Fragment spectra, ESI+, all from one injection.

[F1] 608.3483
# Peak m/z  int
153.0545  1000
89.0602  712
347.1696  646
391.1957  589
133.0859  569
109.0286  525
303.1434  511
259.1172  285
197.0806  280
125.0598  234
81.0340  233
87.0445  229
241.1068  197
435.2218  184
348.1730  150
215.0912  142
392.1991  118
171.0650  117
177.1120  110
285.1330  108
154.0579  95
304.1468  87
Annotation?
Fragments with one fitting formula: 153.0545 C8H9O3+, 133.0859 C6H13O3+, 125.0598 C7H9O2+, 109.0286 C6H5O2+, 89.0602 C4H9O2+, 87.0445 C4H7O2+, 81.0340 C5H5O+. Formula: undetermined. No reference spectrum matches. tR 2.3 min.

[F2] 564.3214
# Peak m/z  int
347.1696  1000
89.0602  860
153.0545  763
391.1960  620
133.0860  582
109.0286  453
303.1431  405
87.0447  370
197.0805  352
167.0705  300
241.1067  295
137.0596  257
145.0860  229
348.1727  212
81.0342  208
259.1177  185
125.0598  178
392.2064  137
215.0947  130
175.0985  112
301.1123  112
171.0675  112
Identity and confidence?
C23H50NO14+; most likely C23H46O14 as [M+NH4]+. No structure assigned. Confidence 0.75. tR 2.2 min.
Peaks: m/z 81.0342 C5H5O+; m/z 87.0447 C4H7O2+; m/z 89.0602 C4H9O2+; m/z 109.0286 C6H5O2+; m/z 125.0598 C7H9O2+; m/z 133.0860 C6H13O3+; m/z 137.0596 C8H9O2+; m/z 145.0860 C7H13O3+; m/z 153.0545 C8H9O3+; m/z 167.0705 C9H11O3+; m/z 171.0675 C11H9NO+•; m/z 175.0985 C11H13NO+•; m/z 197.0805 C10H13O4+; m/z 215.0947 C13H13NO2+•; m/z 241.1067 C12H17O5+; m/z 259.1177 C12H19O6+; m/z 301.1123 C10H21O10+; m/z 303.1431 C14H23O7+

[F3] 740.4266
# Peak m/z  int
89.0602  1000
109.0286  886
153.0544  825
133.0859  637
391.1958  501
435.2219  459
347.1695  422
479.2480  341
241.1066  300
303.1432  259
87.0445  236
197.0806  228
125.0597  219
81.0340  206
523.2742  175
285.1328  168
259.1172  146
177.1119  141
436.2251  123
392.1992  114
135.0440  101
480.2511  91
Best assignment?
Fragments with one fitting formula: 153.0544 C8H9O3+, 133.0859 C6H13O3+, 125.0597 C7H9O2+, 109.0286 C6H5O2+, 89.0602 C4H9O2+, 87.0445 C4H7O2+, 81.0340 C5H5O+. Formula: undetermined. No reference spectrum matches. tR 2.4 min.

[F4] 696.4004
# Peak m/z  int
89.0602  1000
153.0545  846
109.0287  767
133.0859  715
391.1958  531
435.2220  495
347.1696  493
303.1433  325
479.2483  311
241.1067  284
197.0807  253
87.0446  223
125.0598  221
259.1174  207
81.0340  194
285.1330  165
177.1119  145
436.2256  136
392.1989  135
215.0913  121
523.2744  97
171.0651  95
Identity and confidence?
Fragments with one fitting formula: 153.0545 C8H9O3+, 133.0859 C6H13O3+, 125.0598 C7H9O2+, 109.0287 C6H5O2+, 89.0602 C4H9O2+, 87.0446 C4H7O2+, 81.0340 C5H5O+. Formula: undetermined. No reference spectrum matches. tR 2.3 min.

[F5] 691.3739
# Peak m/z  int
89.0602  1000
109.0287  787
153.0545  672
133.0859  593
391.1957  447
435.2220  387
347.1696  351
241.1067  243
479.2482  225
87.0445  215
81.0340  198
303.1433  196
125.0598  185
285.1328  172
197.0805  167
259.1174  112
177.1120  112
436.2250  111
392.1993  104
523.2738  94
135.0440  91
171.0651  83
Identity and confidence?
Fragments with one fitting formula: 153.0545 C8H9O3+, 133.0859 C6H13O3+, 125.0598 C7H9O2+, 109.0287 C6H5O2+, 89.0602 C4H9O2+, 87.0445 C4H7O2+, 81.0340 C5H5O+. Formula: undetermined. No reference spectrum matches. tR 2.4 min.

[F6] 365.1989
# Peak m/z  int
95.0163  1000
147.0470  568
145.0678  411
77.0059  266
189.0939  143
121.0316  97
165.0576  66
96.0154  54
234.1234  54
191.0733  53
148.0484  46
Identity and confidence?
Candidate ion formulas, none certain: C17H33O6S+ (score 0.18, explains 78%). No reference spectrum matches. tR 2.3 min.

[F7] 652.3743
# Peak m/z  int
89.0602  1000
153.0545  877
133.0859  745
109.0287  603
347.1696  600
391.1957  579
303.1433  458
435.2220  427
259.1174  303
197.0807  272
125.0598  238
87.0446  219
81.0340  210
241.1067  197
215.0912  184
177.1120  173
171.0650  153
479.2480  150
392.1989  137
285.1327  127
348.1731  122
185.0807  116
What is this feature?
Fragments with one fitting formula: 153.0545 C8H9O3+, 133.0859 C6H13O3+, 125.0598 C7H9O2+, 109.0287 C6H5O2+, 89.0602 C4H9O2+, 87.0446 C4H7O2+, 81.0340 C5H5O+. Formula: undetermined. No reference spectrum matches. tR 2.2 min.

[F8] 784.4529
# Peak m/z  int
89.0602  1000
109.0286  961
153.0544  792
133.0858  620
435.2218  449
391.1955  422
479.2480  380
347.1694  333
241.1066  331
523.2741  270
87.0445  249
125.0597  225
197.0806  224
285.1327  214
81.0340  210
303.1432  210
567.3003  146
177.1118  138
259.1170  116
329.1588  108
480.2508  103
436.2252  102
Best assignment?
Fragments with one fitting formula: 153.0544 C8H9O3+, 133.0858 C6H13O3+, 125.0597 C7H9O2+, 109.0286 C6H5O2+, 89.0602 C4H9O2+, 87.0445 C4H7O2+, 81.0340 C5H5O+. Formula: undetermined. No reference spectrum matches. tR 2.5 min.

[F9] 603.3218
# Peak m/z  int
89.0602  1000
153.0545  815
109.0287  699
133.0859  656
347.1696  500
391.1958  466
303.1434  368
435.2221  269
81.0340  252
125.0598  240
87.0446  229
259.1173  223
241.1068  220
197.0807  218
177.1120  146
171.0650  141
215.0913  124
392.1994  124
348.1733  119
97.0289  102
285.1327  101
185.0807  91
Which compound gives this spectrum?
Fragments with one fitting formula: 153.0545 C8H9O3+, 133.0859 C6H13O3+, 125.0598 C7H9O2+, 109.0287 C6H5O2+, 97.0289 C5H5O2+, 89.0602 C4H9O2+, 87.0446 C4H7O2+, 81.0340 C5H5O+. Formula: undetermined. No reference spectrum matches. tR 2.3 min.

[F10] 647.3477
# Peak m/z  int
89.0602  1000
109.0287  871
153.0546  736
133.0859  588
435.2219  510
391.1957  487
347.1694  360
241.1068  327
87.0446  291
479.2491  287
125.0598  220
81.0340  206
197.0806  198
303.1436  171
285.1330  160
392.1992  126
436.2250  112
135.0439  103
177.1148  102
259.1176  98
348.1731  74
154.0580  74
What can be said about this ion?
Fragments with one fitting formula: 153.0546 C8H9O3+, 133.0859 C6H13O3+, 125.0598 C7H9O2+, 109.0287 C6H5O2+, 89.0602 C4H9O2+, 87.0446 C4H7O2+, 81.0340 C5H5O+. Formula: undetermined. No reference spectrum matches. tR 2.4 min.

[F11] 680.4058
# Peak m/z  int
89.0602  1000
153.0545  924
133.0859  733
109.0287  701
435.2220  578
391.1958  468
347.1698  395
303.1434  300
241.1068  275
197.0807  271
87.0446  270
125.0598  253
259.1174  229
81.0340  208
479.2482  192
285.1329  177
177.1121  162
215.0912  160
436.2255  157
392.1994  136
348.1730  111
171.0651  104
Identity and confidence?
Fragments with one fitting formula: 153.0545 C8H9O3+, 133.0859 C6H13O3+, 125.0598 C7H9O2+, 109.0287 C6H5O2+, 89.0602 C4H9O2+, 87.0446 C4H7O2+, 81.0340 C5H5O+. Formula: undetermined. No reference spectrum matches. tR 2.3 min.

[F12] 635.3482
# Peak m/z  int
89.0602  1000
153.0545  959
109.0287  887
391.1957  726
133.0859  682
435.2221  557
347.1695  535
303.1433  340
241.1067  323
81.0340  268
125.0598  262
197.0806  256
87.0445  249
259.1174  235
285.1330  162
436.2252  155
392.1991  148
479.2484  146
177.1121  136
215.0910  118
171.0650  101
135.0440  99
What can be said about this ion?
Fragments with one fitting formula: 153.0545 C8H9O3+, 133.0859 C6H13O3+, 125.0598 C7H9O2+, 109.0287 C6H5O2+, 89.0602 C4H9O2+, 87.0445 C4H7O2+, 81.0340 C5H5O+. Formula: undetermined. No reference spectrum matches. tR 2.3 min.

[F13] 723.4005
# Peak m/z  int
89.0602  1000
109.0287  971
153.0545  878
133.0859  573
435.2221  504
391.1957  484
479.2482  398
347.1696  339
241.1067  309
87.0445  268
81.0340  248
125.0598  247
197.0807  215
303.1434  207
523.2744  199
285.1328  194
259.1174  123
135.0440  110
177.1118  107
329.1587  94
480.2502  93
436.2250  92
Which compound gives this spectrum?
Fragments with one fitting formula: 153.0545 C8H9O3+, 133.0859 C6H13O3+, 125.0598 C7H9O2+, 109.0287 C6H5O2+, 89.0602 C4H9O2+, 87.0445 C4H7O2+, 81.0340 C5H5O+. Formula: undetermined. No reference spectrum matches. tR 2.4 min.

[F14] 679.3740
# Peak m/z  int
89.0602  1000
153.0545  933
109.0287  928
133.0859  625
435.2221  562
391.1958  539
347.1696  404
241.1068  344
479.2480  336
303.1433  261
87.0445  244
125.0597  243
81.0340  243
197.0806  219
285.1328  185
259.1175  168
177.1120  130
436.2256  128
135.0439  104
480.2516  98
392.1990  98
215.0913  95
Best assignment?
Fragments with one fitting formula: 153.0545 C8H9O3+, 133.0859 C6H13O3+, 125.0597 C7H9O2+, 109.0287 C6H5O2+, 89.0602 C4H9O2+, 87.0445 C4H7O2+, 81.0340 C5H5O+. Formula: undetermined. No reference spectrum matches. tR 2.4 min.

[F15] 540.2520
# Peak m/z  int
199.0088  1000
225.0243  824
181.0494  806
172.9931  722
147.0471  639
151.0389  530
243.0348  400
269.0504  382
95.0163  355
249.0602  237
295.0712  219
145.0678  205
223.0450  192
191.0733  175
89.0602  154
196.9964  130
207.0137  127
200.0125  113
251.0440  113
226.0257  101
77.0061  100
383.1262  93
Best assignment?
Fragments with one fitting formula: 89.0602 C4H9O2+. Candidate ion formulas, none certain: C29H38N3O5S+ (score 0.23, explains 94%). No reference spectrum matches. tR 2.3 min.

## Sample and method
Listed for the study as a whole: Homo sapiens, environmental samples
Instrument: Orbitrap (Q-Exactive)
Preparation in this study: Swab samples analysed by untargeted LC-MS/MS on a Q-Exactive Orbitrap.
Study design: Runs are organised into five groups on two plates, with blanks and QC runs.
Sample metadata: material: swab
MassIVE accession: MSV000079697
